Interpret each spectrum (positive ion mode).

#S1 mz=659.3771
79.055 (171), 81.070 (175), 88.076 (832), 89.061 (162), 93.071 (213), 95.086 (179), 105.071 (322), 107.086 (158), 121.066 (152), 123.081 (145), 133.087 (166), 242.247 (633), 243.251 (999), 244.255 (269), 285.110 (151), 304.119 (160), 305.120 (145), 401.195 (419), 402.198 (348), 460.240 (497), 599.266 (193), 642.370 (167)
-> Tentative composition C35H56NaO10+. Retention 10.6 min.

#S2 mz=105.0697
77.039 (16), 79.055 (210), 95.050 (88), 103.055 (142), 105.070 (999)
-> Ion formula C8H9+; adduct and structure open. May be an in-source fragment. Retention 10.7 min.

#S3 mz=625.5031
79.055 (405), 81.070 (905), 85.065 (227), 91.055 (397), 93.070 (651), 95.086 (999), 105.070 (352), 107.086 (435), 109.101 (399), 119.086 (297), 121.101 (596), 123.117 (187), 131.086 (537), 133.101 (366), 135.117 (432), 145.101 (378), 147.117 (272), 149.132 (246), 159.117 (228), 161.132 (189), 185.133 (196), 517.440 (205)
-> Tentative composition C37H69O7+. (p = 0.66). Retention 10.7 min.
Peak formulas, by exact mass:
  m/z 185.133 C14H17+
  m/z 161.132 C12H17+
  m/z 159.117 C12H15+
  m/z 149.132 C11H17+
  m/z 147.117 C11H15+
  m/z 145.101 C11H13+
  m/z 135.117 C10H15+
  m/z 133.101 C10H13+
  m/z 131.086 C10H11+
  m/z 123.117 C9H15+
  m/z 121.101 C9H13+
  m/z 119.086 C9H11+
  m/z 109.101 C8H13+
  m/z 107.086 C8H11+
  m/z 105.070 C8H9+
  m/z 95.086 C7H11+
  m/z 93.070 C7H9+
  m/z 91.055 C7H7+
  m/z 85.065 C5H9O+
  m/z 81.070 C6H9+
  m/z 79.055 C6H7+

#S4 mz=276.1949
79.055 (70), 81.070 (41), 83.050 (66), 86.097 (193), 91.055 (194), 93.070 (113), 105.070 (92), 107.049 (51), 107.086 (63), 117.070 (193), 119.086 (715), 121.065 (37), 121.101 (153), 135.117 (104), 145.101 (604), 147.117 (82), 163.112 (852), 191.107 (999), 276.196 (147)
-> Ion C17H26NO2+, likely [M+H]+ of C17H25NO2; structure open. (p = 0.88). Retention 10.7 min.
Peak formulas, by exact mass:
  m/z 276.196 precursor
  m/z 191.107 C12H15O2+
  m/z 163.112 C11H15O+
  m/z 147.117 C11H15+
  m/z 145.101 C11H13+
  m/z 135.117 C10H15+
  m/z 121.101 C9H13+
  m/z 119.086 C9H11+
  m/z 117.070 C9H9+
  m/z 107.086 C8H11+
  m/z 107.049 C7H7O+
  m/z 105.070 C8H9+
  m/z 93.070 C7H9+
  m/z 91.055 C7H7+
  m/z 86.097 C5H12N+
  m/z 83.050 C5H7O+
  m/z 81.070 C6H9+
  m/z 79.055 C6H7+

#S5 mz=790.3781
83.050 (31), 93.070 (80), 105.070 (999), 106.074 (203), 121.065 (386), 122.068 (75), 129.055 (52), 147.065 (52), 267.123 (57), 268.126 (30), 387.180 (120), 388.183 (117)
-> Ion C44H56NO12+, likely [2M+NH4]+ of C22H26O6; structure open. This ion alone may not settle the call. (p = 0.80). Retention 10.7 min.
Peak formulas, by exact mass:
  m/z 267.123 C14H19O5+
  m/z 147.065 C6H11O4+
  m/z 129.055 C6H9O3+
  m/z 121.065 C8H9O+
  m/z 105.070 C8H9+
  m/z 93.070 C7H9+

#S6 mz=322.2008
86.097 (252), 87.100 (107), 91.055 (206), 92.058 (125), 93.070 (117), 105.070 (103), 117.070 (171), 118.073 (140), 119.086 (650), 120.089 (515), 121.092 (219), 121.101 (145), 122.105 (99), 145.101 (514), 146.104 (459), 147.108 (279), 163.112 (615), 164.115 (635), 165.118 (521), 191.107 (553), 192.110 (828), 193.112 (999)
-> Ion formula C18H28NO4+; adduct and structure open. Much of the strong signal is not assigned to this ion. Retention 10.7 min.

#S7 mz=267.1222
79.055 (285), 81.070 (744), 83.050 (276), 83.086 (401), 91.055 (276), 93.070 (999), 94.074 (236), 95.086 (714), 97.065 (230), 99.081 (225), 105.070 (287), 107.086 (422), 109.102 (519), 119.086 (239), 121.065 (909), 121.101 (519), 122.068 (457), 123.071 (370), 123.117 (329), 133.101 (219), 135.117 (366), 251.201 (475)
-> Ion C14H19O5+, likely [M+H]+ of C14H18O5; structure open. (p = 0.83). Retention 10.7 min.
Peak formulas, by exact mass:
  m/z 135.117 C10H15+
  m/z 133.101 C10H13+
  m/z 123.117 C9H15+
  m/z 121.101 C9H13+
  m/z 121.065 C8H9O+
  m/z 119.086 C9H11+
  m/z 109.102 C8H13+
  m/z 107.086 C8H11+
  m/z 105.070 C8H9+
  m/z 99.081 C6H11O+
  m/z 97.065 C6H9O+
  m/z 95.086 C7H11+
  m/z 93.070 C7H9+
  m/z 91.055 C7H7+
  m/z 83.086 C6H11+
  m/z 83.050 C5H7O+
  m/z 81.070 C6H9+
  m/z 79.055 C6H7+

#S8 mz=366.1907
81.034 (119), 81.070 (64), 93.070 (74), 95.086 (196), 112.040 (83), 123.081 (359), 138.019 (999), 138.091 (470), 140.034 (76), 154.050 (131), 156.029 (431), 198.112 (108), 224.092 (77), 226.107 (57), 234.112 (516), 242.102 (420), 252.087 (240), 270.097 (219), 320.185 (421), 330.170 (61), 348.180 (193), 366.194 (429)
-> Tentatively Harzianic acid, CCCC=CC=CC(O)=C1C(=O)C(CC(O)(C(=O)O)C(C)C)N(C)C1=O or a related isomer (C19H27NO6, [M+H]+). (p = 0.51). Retention 10.7 min.
Peak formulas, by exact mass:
  m/z 366.194 precursor
  m/z 348.180 C19H26NO5+
  m/z 320.185 C18H26NO4+
  m/z 270.097 C12H16NO6+
  m/z 252.087 C12H14NO5+
  m/z 242.102 C11H16NO5+
  m/z 234.112 C13H16NO3+
  m/z 226.107 C11H16NO4+
  m/z 224.092 C11H14NO4+
  m/z 198.112 C10H16NO3+
  m/z 156.029 C6H6NO4+
  m/z 154.050 C7H8NO3+
  m/z 140.034 C6H6NO3+
  m/z 138.091 C8H12NO+
  m/z 138.019 C6H4NO3+
  m/z 123.081 C8H11O+
  m/z 112.040 C5H6NO2+
  m/z 95.086 C7H11+
  m/z 93.070 C7H9+
  m/z 81.070 C6H9+
  m/z 81.034 C5H5O+
Candidates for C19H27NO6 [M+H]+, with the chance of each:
  Harzianic acid, CCCC=CC=CC(O)=C1C(=O)C(CC(O)(C(=O)O)C(C)C)N(C)C1=O (27%)
  none of these (73%)

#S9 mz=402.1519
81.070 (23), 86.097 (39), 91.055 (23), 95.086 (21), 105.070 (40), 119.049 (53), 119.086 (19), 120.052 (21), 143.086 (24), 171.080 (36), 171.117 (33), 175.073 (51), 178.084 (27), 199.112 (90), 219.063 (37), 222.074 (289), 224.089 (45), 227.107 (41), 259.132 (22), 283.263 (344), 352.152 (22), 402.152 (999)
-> Ion C19H25NNaO7+, likely [M+Na]+ of C19H25NO7; structure open. This ion alone may not settle the call. (p = 0.82). Retention 10.8 min.
Peak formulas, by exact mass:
  m/z 402.152 precursor
  m/z 227.107 C15H15O2+
  m/z 224.089 C9H15NNaO4+
  m/z 222.074 C9H13NNaO4+
  m/z 219.063 C10H12NaO4+
  m/z 199.112 C14H15O+
  m/z 178.084 C8H13NNaO2+
  m/z 175.073 C9H12NaO2+
  m/z 171.117 C13H15+
  m/z 171.080 C12H11O+
  m/z 143.086 C11H11+
  m/z 119.086 C9H11+
  m/z 119.049 C8H7O+
  m/z 105.070 C8H9+
  m/z 95.086 C7H11+
  m/z 91.055 C7H7+
  m/z 86.097 C5H12N+
  m/z 81.070 C6H9+

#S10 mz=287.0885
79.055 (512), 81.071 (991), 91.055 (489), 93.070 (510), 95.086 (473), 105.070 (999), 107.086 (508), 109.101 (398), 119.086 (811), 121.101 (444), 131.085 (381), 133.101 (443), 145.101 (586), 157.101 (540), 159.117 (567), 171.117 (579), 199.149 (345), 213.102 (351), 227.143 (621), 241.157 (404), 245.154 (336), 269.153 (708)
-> By mass alone: 159.117 C12H15+, 157.101 C12H13+, 145.101 C11H13+, 133.101 C10H13+, 131.085 C10H11+, 121.101 C9H13+, 119.086 C9H11+, 109.101 C8H13+, 107.086 C8H11+, 105.070 C8H9+, 95.086 C7H11+, 93.070 C7H9+, 91.055 C7H7+, 81.071 C6H9+, 79.055 C6H7+. Often a marker: 91.055 (benzyl or tropylium); isomers are possible. Retention 10.8 min.

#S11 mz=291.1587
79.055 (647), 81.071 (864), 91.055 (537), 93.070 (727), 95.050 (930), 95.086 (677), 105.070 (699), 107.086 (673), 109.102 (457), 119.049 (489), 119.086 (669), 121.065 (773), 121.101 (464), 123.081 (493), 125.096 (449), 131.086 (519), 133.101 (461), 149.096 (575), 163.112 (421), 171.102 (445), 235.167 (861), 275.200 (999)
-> By mass alone: 171.102 C9H15O3+, 163.112 C11H15O+, 149.096 C10H13O+, 133.101 C10H13+, 131.086 C10H11+, 125.096 C8H13O+, 123.081 C8H11O+, 121.101 C9H13+, 121.065 C8H9O+, 119.086 C9H11+, 109.102 C8H13+, 107.086 C8H11+, 105.070 C8H9+, 95.086 C7H11+, 95.050 C6H7O+, 93.070 C7H9+, 91.055 C7H7+, 81.071 C6H9+, 79.055 C6H7+. Often a marker: 91.055 (benzyl or tropylium); isomers are possible. Retention 10.8 min.

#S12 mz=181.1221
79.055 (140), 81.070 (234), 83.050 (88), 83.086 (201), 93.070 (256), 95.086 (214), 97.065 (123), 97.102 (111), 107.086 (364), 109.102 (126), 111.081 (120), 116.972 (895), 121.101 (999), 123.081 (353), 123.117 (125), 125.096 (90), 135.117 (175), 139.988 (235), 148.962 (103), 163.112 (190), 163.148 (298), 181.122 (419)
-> Ion C11H17O2+, likely [M+H]+ of C11H16O2; structure open. (p = 0.75). Retention 10.8 min.
Peak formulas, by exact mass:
  m/z 181.122 precursor
  m/z 163.112 C11H15O+
  m/z 135.117 C10H15+
  m/z 125.096 C8H13O+
  m/z 123.117 C9H15+
  m/z 123.081 C8H11O+
  m/z 121.101 C9H13+
  m/z 111.081 C7H11O+
  m/z 109.102 C8H13+
  m/z 107.086 C8H11+
  m/z 97.102 C7H13+
  m/z 97.065 C6H9O+
  m/z 95.086 C7H11+
  m/z 93.070 C7H9+
  m/z 83.086 C6H11+
  m/z 83.050 C5H7O+
  m/z 81.070 C6H9+
  m/z 79.055 C6H7+
Candidates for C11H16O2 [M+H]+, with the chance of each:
  Dihydroactinidiolide, CC1(C)CCCC2(C)OC(=O)C=C12 (11%)
  none of these (89%)

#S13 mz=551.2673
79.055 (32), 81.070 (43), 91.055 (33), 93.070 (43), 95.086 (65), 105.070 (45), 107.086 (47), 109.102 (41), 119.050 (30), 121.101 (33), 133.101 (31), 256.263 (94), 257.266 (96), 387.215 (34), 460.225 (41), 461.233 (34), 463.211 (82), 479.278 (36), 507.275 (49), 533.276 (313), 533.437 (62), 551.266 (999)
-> By mass alone: 133.101 C10H13+, 121.101 C9H13+, 109.102 C8H13+, 107.086 C8H11+, 105.070 C8H9+, 95.086 C7H11+, 93.070 C7H9+, 91.055 C7H7+, 81.070 C6H9+, 79.055 C6H7+. Retention 10.8 min.

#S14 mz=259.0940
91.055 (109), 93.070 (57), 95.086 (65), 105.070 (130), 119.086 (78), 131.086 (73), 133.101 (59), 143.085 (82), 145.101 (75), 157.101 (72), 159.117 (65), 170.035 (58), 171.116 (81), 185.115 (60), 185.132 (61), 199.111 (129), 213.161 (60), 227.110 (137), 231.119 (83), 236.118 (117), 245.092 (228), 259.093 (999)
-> By mass alone: 159.117 C12H15+, 157.101 C12H13+, 133.101 C10H13+, 131.086 C10H11+, 119.086 C9H11+, 105.070 C8H9+, 95.086 C7H11+, 93.070 C7H9+, 91.055 C7H7+. Often a marker: 91.055 (benzyl or tropylium); isomers are possible. Retention 10.9 min.

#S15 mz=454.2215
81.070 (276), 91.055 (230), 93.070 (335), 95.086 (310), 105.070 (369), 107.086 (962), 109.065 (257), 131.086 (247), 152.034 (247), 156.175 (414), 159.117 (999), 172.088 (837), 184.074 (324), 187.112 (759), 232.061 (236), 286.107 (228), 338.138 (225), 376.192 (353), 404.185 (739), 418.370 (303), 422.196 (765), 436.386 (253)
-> Candidate ion formulas, none certain: C26H32NO6+ 0.42. Neutral losses: CH4O to 422.196. By mass alone: 159.117 C12H15+, 156.175 C10H22N+, 131.086 C10H11+, 109.065 C7H9O+, 107.086 C8H11+, 105.070 C8H9+, 95.086 C7H11+, 93.070 C7H9+, 91.055 C7H7+, 81.070 C6H9+. Often a marker: 91.055 (benzyl or tropylium); isomers are possible. Retention 10.9 min.

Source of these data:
Listed for the study as a whole: Fungi, Bacteria, Eukaryota
Preparation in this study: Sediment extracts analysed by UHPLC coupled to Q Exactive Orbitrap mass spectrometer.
Material: ocean sediment
Method: UHPLC Q Exactive Orbitrap
Dataset: Ocean Sediments
